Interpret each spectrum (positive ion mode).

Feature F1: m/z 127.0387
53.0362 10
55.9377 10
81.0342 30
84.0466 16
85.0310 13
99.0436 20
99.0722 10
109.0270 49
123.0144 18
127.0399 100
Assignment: Composition C6H7O3+; not identified further. It comes off at 1.0 min.

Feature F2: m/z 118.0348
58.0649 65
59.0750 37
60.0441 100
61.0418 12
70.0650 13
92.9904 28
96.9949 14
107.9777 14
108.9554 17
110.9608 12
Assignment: No annotation. It comes off at 1.1 min.

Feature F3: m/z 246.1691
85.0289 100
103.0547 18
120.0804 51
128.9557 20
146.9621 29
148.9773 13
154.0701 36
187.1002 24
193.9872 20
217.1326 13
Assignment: Composition C12H24NO4+; not identified further. It comes off at 2.3 min.

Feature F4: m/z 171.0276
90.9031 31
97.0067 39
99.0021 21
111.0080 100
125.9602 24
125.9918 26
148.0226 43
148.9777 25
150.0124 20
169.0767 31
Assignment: Best ion formula, uncertain: C7H7O5+. This scan alone may not settle the call. Some main peaks are unassigned, so the spectrum may be mixed. It comes off at 3.0 min.

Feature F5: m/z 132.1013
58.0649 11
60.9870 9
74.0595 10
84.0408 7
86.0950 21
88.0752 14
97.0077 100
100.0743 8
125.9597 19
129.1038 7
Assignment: C6H14NO2+; most likely C6H13NO2 as [M+H]+. No structure assigned. Some main peaks are unassigned, so the spectrum may be mixed. It comes off at 4.4 min.

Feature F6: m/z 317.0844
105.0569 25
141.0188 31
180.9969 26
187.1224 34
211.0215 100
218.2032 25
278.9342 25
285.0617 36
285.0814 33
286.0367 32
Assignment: By mass alone: 141.0188 C6H5O4+. It comes off at 5.5 min.

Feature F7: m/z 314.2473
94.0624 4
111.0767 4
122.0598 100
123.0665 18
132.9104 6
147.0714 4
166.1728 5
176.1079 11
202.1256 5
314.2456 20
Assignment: Formula candidates: C21H32NO+, score 0.65. If right, neutral C21H31NO, [M+H]+. If C21H32NO+: main product ions: 176.1079 C11H14NO+, 122.0598 C7H8NO+. It comes off at 8.2 min.

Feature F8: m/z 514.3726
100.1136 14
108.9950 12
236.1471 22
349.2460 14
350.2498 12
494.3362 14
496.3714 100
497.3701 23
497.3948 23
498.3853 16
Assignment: Best ion formula, uncertain: C28H52NO7+. Some main peaks are unassigned, so the spectrum may be mixed. It comes off at 8.3 min.

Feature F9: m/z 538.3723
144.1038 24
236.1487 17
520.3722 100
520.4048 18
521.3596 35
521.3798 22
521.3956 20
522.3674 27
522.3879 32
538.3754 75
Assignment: No annotation. It comes off at 8.5 min.

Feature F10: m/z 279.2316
67.0541 12 C5H7+
81.0699 47 C6H9+
93.0685 14
95.0858 100 C7H11+
105.0710 12
107.0884 17
109.1009 19 C8H13+
123.1175 24 C9H15+
151.1480 22 C11H19+
219.0760 13
Assignment: Composition C18H31O2+; not identified further. This scan alone may not settle the call. Estimated probability 0.97. It comes off at 9.5 min.

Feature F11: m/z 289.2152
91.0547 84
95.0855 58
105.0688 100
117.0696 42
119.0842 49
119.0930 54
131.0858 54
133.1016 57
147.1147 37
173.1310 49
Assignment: Composition C19H29O2+; not identified further. It comes off at 9.9 min.

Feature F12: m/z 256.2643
57.0699 6 C4H9+
74.0602 3 C3H8NO+
88.0755 11 C4H10NO+
100.0741 4
102.0911 7 C5H12NO+
109.1009 2 C8H13+
116.1063 3 C6H14NO+
131.0840 3
200.2031 2
256.2630 100 C16H34NO+ (precursor)
Assignment: Best ion formula, uncertain: C16H34NO+. Estimated probability 0.86. It comes off at 10.4 min.
Possible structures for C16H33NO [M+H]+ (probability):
  Palmitamide, CCCCCCCCCCCCCCCC(N)=O, p=0.11
  other, p=0.89

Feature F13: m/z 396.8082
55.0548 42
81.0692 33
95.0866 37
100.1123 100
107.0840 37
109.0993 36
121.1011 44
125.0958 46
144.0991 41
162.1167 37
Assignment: By mass alone: 121.1011 C9H13+, 100.1123 C6H14N+, 81.0692 C6H9+, 55.0548 C4H7+. It comes off at 11.5 min.

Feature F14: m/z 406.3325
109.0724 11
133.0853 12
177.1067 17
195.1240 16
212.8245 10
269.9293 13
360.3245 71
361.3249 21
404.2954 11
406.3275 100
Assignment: Formula candidates: C25H44NO3+, score 0.43. It comes off at 11.9 min.

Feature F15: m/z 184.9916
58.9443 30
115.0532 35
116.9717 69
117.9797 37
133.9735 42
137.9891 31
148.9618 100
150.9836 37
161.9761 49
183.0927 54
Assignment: Likely inorganic or metal-containing ion. Estimated probability 0.65. It comes off at 14.5 min.

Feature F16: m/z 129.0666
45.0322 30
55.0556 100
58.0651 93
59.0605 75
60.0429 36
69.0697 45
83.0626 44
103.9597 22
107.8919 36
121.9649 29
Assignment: By mass alone: 59.0605 C2H7N2+, 58.0651 C3H8N+. It comes off at 15.1 min.

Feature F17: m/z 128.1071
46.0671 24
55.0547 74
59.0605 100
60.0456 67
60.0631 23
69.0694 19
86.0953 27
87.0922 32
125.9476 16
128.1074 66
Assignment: Composition C7H14NO+; not identified further. It comes off at 15.4 min.

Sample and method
Sample origin: Dictyotales
Mass spectrometer: UHPLC-ESI-MS qTof
Preparation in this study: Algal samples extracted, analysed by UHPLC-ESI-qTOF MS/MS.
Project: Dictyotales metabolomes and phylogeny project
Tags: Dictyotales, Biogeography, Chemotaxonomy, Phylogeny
